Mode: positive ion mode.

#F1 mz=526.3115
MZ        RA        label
95.0846   72        C7H11+
98.9784   135
100.0831  90
106.0499  76        C3H8NO3+
116.0900  105
121.9980  99
154.8188  75
155.0079  87
166.0986  80
167.0813  74        C6H16O3P+
170.2051  94
173.0165  186
184.0692  164
185.1280  94
186.9148  75
196.0276  72
206.1271  87
224.0269  76
226.1235  119       C15H16NO+
228.0768  75        C10H15NO3P+
229.1318  75
233.9870  97
308.3050  78
319.2242  87
340.3038  74
341.3026  999       C21H41O3+
342.3116  135
343.2217  78        C15H36O6P+
349.2326  80
354.2962  169       C21H40NO3+
355.3077  89
365.1314  89
385.1281  82
421.3375  76
501.3698  80
524.3280  92
-> Tentatively the lipid LPS 18:0 (C24H48NO9P, [M+H]+). Estimated probability 0.57. Retention time: 433 s.

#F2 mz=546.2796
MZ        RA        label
79.0476   169
97.1010   129       C7H13+
104.1036  145
120.0386  129
120.9630  218
121.0929  121
133.9777  121
176.9875  171
177.9952  115
184.0732  121
193.1216  131       C12H17O2+
195.0031  373
200.1068  167       C13H14NO+
207.9942  324
210.1914  115
238.0184  147
269.1736  133
313.2712  119       C19H37O3+
327.3344  127
339.2863  425
339.3327  133
340.2818  163
344.0180  121
379.2812  115
401.2220  117
432.3777  141
441.2224  203
442.2299  131
459.2494  999
459.3134  159
460.2597  334
461.2440  147
461.2849  131
485.2680  155
487.7848  121
546.2825  117       C24H46NNaO9P+ (precursor)
-> Likely the lipid LPS 18:1 (C24H46NO9P, [M+Na]+). Estimated probability 0.81. Retention time: 406 s.

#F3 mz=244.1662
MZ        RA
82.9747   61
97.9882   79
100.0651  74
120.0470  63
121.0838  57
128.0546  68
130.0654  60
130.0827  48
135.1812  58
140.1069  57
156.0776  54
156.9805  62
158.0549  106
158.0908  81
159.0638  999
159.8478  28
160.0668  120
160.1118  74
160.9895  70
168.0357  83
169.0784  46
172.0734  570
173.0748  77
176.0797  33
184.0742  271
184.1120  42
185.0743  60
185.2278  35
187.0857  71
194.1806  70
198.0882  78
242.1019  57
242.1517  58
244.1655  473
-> Formula: undetermined. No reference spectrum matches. Retention time: 323 s.

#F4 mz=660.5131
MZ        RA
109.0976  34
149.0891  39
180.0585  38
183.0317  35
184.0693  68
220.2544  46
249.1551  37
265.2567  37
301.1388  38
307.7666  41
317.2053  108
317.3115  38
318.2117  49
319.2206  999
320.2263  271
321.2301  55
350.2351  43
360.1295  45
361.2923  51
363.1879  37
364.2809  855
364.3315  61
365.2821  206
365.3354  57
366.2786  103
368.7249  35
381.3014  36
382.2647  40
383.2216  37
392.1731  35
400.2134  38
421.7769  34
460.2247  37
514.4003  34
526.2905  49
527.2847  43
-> Tentative composition C40H70NO6+. This scan alone may not settle the call. Some main peaks are unassigned, so the spectrum may be mixed. Retention time: 442 s.

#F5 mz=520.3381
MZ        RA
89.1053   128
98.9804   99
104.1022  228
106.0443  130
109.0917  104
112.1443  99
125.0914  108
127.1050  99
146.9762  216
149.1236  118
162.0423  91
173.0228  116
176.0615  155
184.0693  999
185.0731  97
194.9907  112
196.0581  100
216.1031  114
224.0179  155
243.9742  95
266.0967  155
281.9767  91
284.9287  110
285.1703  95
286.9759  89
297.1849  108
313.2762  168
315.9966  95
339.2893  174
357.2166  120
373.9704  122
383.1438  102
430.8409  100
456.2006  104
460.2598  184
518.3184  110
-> Tentative composition C26H51NO7P+. Retention time: 396 s.

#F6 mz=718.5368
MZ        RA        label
89.0546   128
109.0979  231
137.1299  123
175.1526  132
184.0722  999
216.1206  119       C10H18NO4+
237.2183  139
239.2281  146
240.2376  159
245.2194  119
258.2526  150
263.2410  119
265.2834  150
301.1287  152
307.1646  157       C14H28O5P+
311.0440  143
312.2934  143
313.2779  193
315.0361  152
343.2156  208
379.2944  148       C20H44O4P+
421.3109  132
422.2336  121
437.8383  168
438.1088  166
449.2805  137
467.1995  137
575.3781  128
575.4996  824       C37H67O4+
576.5101  399       C33H71NO4P+
577.5189  562       C37H69O4+
578.5235  576       C33H73NO4P+
584.3372  150
603.5363  164
664.4655  128
716.4893  123
-> Tentative composition C39H77NO8P+. Class: Glycerophospholipids. Estimated probability 0.84. Retention time: 429 s.

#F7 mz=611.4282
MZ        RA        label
118.0905  52
184.0740  111
185.0739  71
188.0853  48
188.1534  79
216.1118  64
240.1205  46
242.2834  108
283.1831  47
285.1099  58
289.1657  47        C14H25O6+
296.2261  62
309.2026  62
309.2690  52
317.2072  999       C18H30NaO3+
318.2121  140
319.2525  48
320.1020  50
320.2656  42
339.1972  70
339.2556  42
344.2278  53
351.1483  64
367.2350  49
448.2951  48
449.2889  48
461.1221  63
487.2795  70
488.9572  43
526.2780  46
537.1464  47
541.3518  57        C31H50NaO6+
558.6148  50
578.5275  47
609.3423  44
609.4110  44
-> Tentative composition C36H60NaO6+. This scan alone may not settle the call. Estimated probability 0.77. Retention time: 436 s.

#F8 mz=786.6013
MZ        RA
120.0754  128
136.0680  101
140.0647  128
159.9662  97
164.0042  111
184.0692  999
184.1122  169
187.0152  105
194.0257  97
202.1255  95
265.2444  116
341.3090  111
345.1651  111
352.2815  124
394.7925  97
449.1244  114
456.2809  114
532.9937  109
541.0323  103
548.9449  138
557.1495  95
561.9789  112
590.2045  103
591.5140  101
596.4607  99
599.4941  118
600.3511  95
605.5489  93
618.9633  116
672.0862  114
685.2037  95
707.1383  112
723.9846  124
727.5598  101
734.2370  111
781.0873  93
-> Tentative composition C44H85NO8P+. Retention time: 377 s.

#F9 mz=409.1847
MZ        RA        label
84.9970   48
92.9841   68
95.0195   63
104.1265  50
112.0473  54
113.0639  52
118.0624  66
130.0728  71
131.9075  59
132.0842  68
137.1157  63
142.0668  52
144.0741  91
145.0800  66
146.0556  589       C4H8N3O3+
147.0586  57
157.0901  55
159.0898  47        C10H11N2+
160.0912  67
170.0592  54        C11H8NO+
171.0565  61
180.0962  66        C5H14N3O4+
188.0672  999       C6H10N3O4+
189.0727  102
197.0333  49
205.0944  221
206.1010  51
209.0884  61
218.1650  67        C13H20N3+
219.1409  60
231.0855  55        C11H11N4O2+
240.0124  68
257.2246  60
276.0656  52        C17H10NO3+
278.1803  66
316.1092  51        C19H14N3O2+
-> Tentative composition C22H25N4O4+. Estimated probability 0.57. Retention time: 157 s.

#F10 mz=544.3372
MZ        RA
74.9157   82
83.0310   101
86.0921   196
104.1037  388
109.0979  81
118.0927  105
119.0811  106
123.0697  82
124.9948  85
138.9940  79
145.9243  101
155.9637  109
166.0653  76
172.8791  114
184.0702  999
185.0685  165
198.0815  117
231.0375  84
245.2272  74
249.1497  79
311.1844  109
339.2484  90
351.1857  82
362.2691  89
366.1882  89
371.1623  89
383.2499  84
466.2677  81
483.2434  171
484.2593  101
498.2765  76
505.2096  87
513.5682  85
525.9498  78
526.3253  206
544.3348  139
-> Tentative composition C28H51NO7P+. Retention time: 392 s.

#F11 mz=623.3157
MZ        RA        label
81.0664   120
155.0069  120
176.9907  210       C3H7NaO5P+
177.0495  127
187.1078  124
194.9968  154
195.0269  124
204.0844  124
227.0751  156       C7H15O8+
243.0374  122       C8H13NaO5P+
265.0048  330
266.0060  287
274.2130  133
283.0170  674
284.0182  235
289.2030  140
299.1313  140       C11H23O9+
306.7989  142
321.2413  129
325.0543  120
341.3029  999       C21H41O3+
342.3048  120
357.0700  142
357.1979  174
381.2996  217
394.1335  165
443.2522  463       C21H41NaO6P+
444.2532  167
447.2057  145
448.4005  127
450.1744  124
461.2660  407
491.3296  131
539.2449  122
587.3495  122
623.3154  891       C27H53NaO12P+ (precursor)
-> Likely the lipid LPI 18:0 (C27H53O12P, [M+Na]+). Estimated probability 0.74. Retention time: 426 s.

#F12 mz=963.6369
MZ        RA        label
155.0238  41
176.1271  41        C8H18NO3+
178.9002  35
216.0603  38
216.1143  39
319.2341  41
321.0481  45
339.7275  36
341.3030  270       C21H41O3+
342.3085  83
351.0210  39
360.0242  35
366.1455  43
369.1644  40
388.3093  37
395.0803  40
421.0876  45
421.2711  37
464.3112  258
465.3168  71
474.3846  33
482.3224  999
482.3883  53
482.3961  47
483.3222  334
483.4120  47
486.3546  36
496.2672  37
504.3107  64
506.2948  33
526.2867  60
539.2759  35
555.3062  43
602.2806  36
606.5521  34
844.6377  45
-> Tentative composition C46H97N2O14P2+. This scan alone may not settle the call. Estimated probability 0.69. Retention time: 441 s.

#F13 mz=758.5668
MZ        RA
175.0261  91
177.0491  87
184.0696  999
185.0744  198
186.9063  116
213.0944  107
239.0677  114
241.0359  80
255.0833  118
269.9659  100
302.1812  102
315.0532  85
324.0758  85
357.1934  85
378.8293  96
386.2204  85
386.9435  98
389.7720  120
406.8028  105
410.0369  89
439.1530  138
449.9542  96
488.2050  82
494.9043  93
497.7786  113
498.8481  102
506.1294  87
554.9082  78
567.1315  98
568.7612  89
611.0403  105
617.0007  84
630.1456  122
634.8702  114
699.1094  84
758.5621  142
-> Tentative composition C42H81NO8P+. Retention time: 352 s.

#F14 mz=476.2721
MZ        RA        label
86.0929   116
95.0855   113       C7H11+
104.1064  69        C5H14NO+
113.0894  102
122.0221  193
125.1272  96
127.0445  99
145.9987  93        C4H5NO3P+
151.9767  104
155.0018  108
164.0119  94
177.0070  72
177.9923  79
194.9982  258
203.9408  79
215.9803  86
219.2118  69        C16H27+
227.0600  99
284.1707  99
313.2705  999       C19H37O3+
315.2901  72        C19H39O3+
317.2239  82        C17H34O3P+
327.2189  80
331.2154  79
332.3013  77
346.2519  75        C18H37NO3P+
348.2523  80
358.0135  71
393.3799  72
416.2318  71
433.2346  393       C19H39NaO7P+
434.2347  130
435.2333  102
455.2202  80
462.1428  72
476.2728  71        C21H44NNaO7P+ (precursor)
-> Tentatively the lipid LPE 16:0 (C21H44NO7P, [M+Na]+). Estimated probability 0.57. Retention time: 400 s.

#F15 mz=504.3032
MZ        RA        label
97.0944   107
104.1020  111
109.0976  87
111.1189  104
120.0098  116
120.9632  101
129.1343  84
153.1236  92        C8H18NaO+
162.9439  85
163.9987  99
177.1256  121
184.0174  109
184.0790  106
194.1139  104       C9H17NNaO2+
195.0011  326       C3H9NaO6P+
208.1549  102       C9H22NO4+
222.9681  89
228.1030  92
229.0648  106
229.1461  97
252.2555  99
268.3153  131
286.2178  97
341.3004  737
342.3039  124
352.2731  87
381.2888  85
382.2950  82        C22H40NO4+
399.3628  87
443.2461  92
444.2499  107       C20H40NNaO6P+
461.2590  999       C21H43NaO7P+
461.3164  177
462.2591  216       C20H42NNaO7P+
477.9194  89
501.3013  102
-> Tentatively the lipid LPE 18:0 (C23H48NO7P, [M+Na]+). Estimated probability 0.66. Retention time: 442 s.

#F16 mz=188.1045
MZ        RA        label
70.9616   59
88.9889   67
89.0283   52
89.1183   77
91.0372   66
92.0450   65
93.0513   72
95.0099   43
97.9840   48
102.9473  80
103.9481  28
105.0353  61
107.9257  38
118.0386  61
120.0405  225       C5H7NNaO+
124.8424  27
130.0606  231
131.0491  39
131.8255  40
132.0424  64        C6H7NNaO+
137.0204  38
144.0412  57        C7H7NNaO+
145.0729  59
146.0587  70
146.9032  36
158.0585  171       C8H9NNaO+
159.0653  999
160.0666  196
162.0522  47
166.0680  44
168.0745  52
172.0737  120       C9H11NNaO+
173.0790  64
184.0759  63
186.0907  57
188.1058  120       C10H15NNaO+ (precursor)
-> Tentative composition C10H15NNaO+. Estimated probability 0.66. Retention time: 217 s.

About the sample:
Species named by the depositors: Homo sapiens
Instrument: maXis
Preparation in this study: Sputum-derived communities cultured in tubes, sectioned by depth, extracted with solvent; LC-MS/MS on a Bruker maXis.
Material: sputum culture section
Data set: 3D WinCF Tubes
Keywords: cystic fibrosis
MassIVE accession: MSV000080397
